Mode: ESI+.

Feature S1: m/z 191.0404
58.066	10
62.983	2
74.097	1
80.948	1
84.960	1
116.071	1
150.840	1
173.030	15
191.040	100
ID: Neutral losses: H2O to 173.030. No formula scored well. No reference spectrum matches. Eluted at 0.8 min.

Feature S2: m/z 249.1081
70.066	9	C4H8N+
86.061	3
116.071	97	C5H10NO2+
118.086	100	C5H12NO2+
132.065	13	C5H10NO3+
132.077	6
136.048	5
160.060	18	C6H10NO4+ loss of C3H7NO2
191.040	4
249.108	37	precursor
ID: [M+H]+ of C9H16N2O6; best candidate, uncertain: 2-[2-[bis(carboxymethyl)amino]ethyl-methylamino]acetic acid, CN(CCN(CC(=O)O)CC(=O)O)CC(=O)O. Estimated probability 0.62. Eluted at 0.9 min.
Possible structures for C9H16N2O6 [M+H]+ (probability): 2-[2-[bis(carboxymethyl)amino]ethyl-methylamino]acetic acid, CN(CCN(CC(=O)O)CC(=O)O)CC(=O)O, p=0.62; CC(NCCN(CC(=O)O)CC(=O)O)C(=O)O (in silico), p=0.03; something else, p=0.35

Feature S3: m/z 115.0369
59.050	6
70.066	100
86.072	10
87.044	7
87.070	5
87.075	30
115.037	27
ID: Low-mass fragments fit 59.050 C3H7O+. No formula scored well. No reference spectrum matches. Eluted at 0.9 min.

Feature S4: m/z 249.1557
56.050	5	C3H6N+
70.066	7	C4H8N+
98.061	4
114.055	3
116.071	98	C5H10NO2+
118.086	100	C5H12NO2+
132.066	12	C5H10NO3+
132.077	6	C4H10N3O2+
160.060	16	C6H10NO4+ loss of C3H11N3
ID: Best ion formula, uncertain: C9H21N4O4+. Another ion of the same compound would help confirm this. Estimated probability 0.79. Eluted at 0.9 min.

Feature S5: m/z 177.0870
56.050	44	C3H6N+
102.055	100	C4H8NO2+ (piece *CCNCC(=O)O)
131.082	11	C5H11N2O2+ loss of CH2O2
132.065	8	C5H10NO3+ loss of CH3NO
149.012	4
159.076	6	C6H11N2O3+ loss of H2O
160.060	12	C6H10NO4+ loss of NH3
177.087	21	precursor
ID: [M+H]+ of C6H12N2O4, probably Ethylenediaminediacetic acid, O=C(O)CNCCNCC(=O)O. Class: Carboxylic acids and derivatives. Estimated probability 0.72. Eluted at 1.0 min.
Possible structures for C6H12N2O4 [M+H]+ (probability): Ethylenediaminediacetic acid, O=C(O)CNCCNCC(=O)O, p=0.72; 2-[2-aminoethyl(carboxymethyl)amino]acetic acid, NCCN(CC(=O)O)CC(=O)O, p=0.11; something else, p=0.17

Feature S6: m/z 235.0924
56.050	46	C3H6N+
74.061	4	C3H8NO+
86.061	6	C4H8NO+
88.040	4	C3H6NO2+
102.055	100	C4H8NO2+ (piece *CCNCC(=O)O)
114.055	5	C5H8NO2+
118.086	5	C5H12NO2+
132.066	28	C5H10NO3+
160.060	35	C6H10NO4+ (piece *CCN(CC(=O)O)CC(=O)O)
189.087	18	C7H13N2O4+ loss of CH2O2
217.082	14	C8H13N2O5+ loss of H2O
235.092	52	precursor
ID: [M+H]+ of C8H14N2O6, probably Ethylenediaminetriacetic acid, O=C(O)CNCCN(CC(=O)O)CC(=O)O. Estimated probability 0.71. Eluted at 1.0 min.
Possible structures for C8H14N2O6 [M+H]+ (probability): Ethylenediaminetriacetic acid, O=C(O)CNCCN(CC(=O)O)CC(=O)O, p=0.71; something else, p=0.29

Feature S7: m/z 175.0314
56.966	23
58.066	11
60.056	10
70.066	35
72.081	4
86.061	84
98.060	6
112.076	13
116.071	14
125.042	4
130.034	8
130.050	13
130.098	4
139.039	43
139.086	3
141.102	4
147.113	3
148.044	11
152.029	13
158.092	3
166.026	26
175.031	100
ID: Low-mass fragments fit 130.050 C5H8NO3+, 98.060 C5H8NO+. No formula scored well. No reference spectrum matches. Eluted at 1.0 min.

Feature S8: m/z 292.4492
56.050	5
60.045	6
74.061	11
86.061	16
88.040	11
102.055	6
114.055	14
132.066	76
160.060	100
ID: Low-mass fragments fit 88.040 C3H6NO2+, 86.061 C4H8NO+, 74.061 C3H8NO+. No formula scored well. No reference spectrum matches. Eluted at 1.0 min.

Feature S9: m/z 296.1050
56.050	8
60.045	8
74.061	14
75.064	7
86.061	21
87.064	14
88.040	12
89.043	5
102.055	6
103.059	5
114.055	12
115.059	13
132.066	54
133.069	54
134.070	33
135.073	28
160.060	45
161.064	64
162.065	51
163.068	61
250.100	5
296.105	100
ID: Low-mass fragments fit 132.066 C5H10NO3+, 114.055 C5H8NO2+, 102.055 C4H8NO2+, 88.040 C3H6NO2+, 86.061 C4H8NO+, 74.061 C3H8NO+, 56.050 C3H6N+. No formula scored well. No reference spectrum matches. Eluted at 1.0 min.

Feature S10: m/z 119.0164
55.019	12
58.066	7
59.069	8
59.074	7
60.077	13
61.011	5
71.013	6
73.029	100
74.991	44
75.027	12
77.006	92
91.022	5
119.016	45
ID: Neutral losses: C2H2O to 77.006, CO2 to 75.027. Ranked ion formulas (unconfirmed): C4H7O2S+ (score 0.50, explains 66%). If C4H7O2S+: fragment formulas: 91.022 C3H7OS+, 77.006 C2H5OS+, 75.027 C3H7S+, 74.991 C2H3OS+, 73.029 C3H5O2+, 71.013 C3H3O2+, 61.011 C2H5S+, 55.019 C3H3O+. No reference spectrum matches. Eluted at 1.0 min.

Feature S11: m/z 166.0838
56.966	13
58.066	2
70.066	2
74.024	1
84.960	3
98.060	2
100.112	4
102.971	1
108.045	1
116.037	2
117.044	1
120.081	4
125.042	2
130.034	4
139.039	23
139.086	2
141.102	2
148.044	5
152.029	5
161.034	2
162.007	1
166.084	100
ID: Composition C7H13NNaO2+; not identified further. Another ion of the same compound would help confirm this. Eluted at 1.0 min.

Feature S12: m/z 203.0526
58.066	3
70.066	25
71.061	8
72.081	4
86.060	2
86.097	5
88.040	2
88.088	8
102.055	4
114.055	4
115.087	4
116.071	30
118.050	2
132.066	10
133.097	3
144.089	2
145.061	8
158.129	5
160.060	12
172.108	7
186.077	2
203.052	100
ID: Low-mass fragments fit 71.061 C3H7N2+. No formula scored well. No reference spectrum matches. Eluted at 1.0 min.

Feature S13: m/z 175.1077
56.966	9
58.066	11	C3H8N+
60.056	4
70.066	56	C4H8N+
86.061	100	C4H8NO+ loss of C3H7NO2
112.076	43	C6H10NO+ loss of CH5NO2
116.071	12	C5H10NO2+ loss of C2H5NO
129.102	5	C6H13N2O+ loss of CH2O2
130.034	4
130.050	5	C5H8NO3+ loss of C2H7N
139.039	16
147.113	4
148.044	4
152.029	5
166.026	11
175.108	11	precursor
ID: Likely formula C7H14N2O3 ([M+H]+, ion C7H15N2O3+). Estimated probability 0.82. Eluted at 1.0 min.

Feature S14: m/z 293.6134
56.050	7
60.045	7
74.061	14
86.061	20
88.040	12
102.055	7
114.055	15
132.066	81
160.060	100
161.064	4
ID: Low-mass fragments fit 88.040 C3H6NO2+, 86.061 C4H8NO+, 74.061 C3H8NO+. No formula scored well. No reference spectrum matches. Eluted at 1.0 min.

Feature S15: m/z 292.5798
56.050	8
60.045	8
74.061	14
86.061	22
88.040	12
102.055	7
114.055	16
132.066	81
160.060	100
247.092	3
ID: Low-mass fragments fit 88.040 C3H6NO2+, 86.061 C4H8NO+, 74.061 C3H8NO+. No formula scored well. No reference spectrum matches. Eluted at 1.0 min.

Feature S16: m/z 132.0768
56.050	12	C3H6N+ loss of CH4N2O2
60.045	5	C2H6NO+ loss of C2H4N2O
74.061	26	C3H8NO+ loss of CH2N2O
86.061	10
86.097	16
87.056	4	C3H7N2O+ loss of CH3NO
90.055	100	C3H8NO2+ loss of CH2N2
102.055	6
114.066	4
132.077	70	precursor
ID: [M+H]+ of C4H9N3O2, probably Creatine, CN(CC(=O)O)C(=N)N. Estimated probability 0.88. Eluted at 1.0 min.
Possible structures for C4H9N3O2 [M+H]+ (probability): Creatine, CN(CC(=O)O)C(=N)N, p=0.88; something else, p=0.12

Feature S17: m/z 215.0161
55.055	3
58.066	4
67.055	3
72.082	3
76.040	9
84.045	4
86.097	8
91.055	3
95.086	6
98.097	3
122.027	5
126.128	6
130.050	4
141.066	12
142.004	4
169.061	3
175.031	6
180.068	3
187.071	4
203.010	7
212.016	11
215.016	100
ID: No formula scored well. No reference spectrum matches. Eluted at 1.1 min.

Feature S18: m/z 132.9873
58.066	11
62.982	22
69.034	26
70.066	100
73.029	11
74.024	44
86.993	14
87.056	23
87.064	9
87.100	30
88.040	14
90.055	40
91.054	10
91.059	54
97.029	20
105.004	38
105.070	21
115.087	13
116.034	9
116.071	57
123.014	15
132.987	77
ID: No formula scored well. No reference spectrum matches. Eluted at 1.1 min.

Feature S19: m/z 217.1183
56.050	10	C3H6N+
58.066	4
68.050	10	C4H6N+
84.045	31	C4H6NO+
96.045	5	C5H6NO+
102.055	26	C4H8NO2+
113.071	6	C5H9N2O+
114.055	43	C5H8NO2+
130.050	100	C5H8NO3+ loss of C4H9NO
142.050	41	C6H8NO3+ loss of C3H9NO
143.081	8	C6H11N2O2+ loss of C3H6O2
154.086	4
159.076	69	C6H11N2O3+ loss of C3H6O
171.113	3
189.087	23	C7H13N2O4+ loss of C2H4
200.092	13	C9H14NO4+ loss of NH3
217.119	17	precursor
ID: Likely formula C9H16N2O4 ([M+H]+, ion C9H17N2O4+). Class: Carboxylic acids and derivatives. Estimated probability 0.89. Eluted at 1.1 min.
Possible structures for C9H16N2O4 [M+H]+ (probability): CC(=O)CCNC(CCC(N)=O)C(=O)O (in silico), p=0.17; CC(=O)CC(C)NC(CC(N)=O)C(=O)O, p=0.05; butyrylglutamine, CCCC(=O)NC(CCC(N)=O)C(=O)O, p=0.03; something else, p=0.75

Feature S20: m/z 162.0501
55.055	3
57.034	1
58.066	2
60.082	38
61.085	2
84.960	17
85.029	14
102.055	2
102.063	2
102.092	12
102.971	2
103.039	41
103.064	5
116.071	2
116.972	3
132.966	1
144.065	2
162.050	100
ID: No formula scored well. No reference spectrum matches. Eluted at 1.2 min.

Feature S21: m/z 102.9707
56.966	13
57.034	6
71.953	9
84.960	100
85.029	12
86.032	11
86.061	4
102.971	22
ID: Neutral losses: H2O to 84.960, CH2O2 to 56.966. No formula scored well. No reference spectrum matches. Eluted at 1.2 min.

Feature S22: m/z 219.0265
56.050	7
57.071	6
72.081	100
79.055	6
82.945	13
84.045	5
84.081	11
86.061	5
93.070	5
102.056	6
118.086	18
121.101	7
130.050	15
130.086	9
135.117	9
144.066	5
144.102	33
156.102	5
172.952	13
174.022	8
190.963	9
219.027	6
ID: Low-mass fragments fit 130.050 C5H8NO3+, 102.056 C4H8NO2+, 79.055 C6H7+. No formula scored well. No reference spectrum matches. Eluted at 1.2 min.

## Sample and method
Species: Homo sapiens
Study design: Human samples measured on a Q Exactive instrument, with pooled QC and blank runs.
Method: Q Exactive
Project: data grenoble-08-06-2020-blabla
Repository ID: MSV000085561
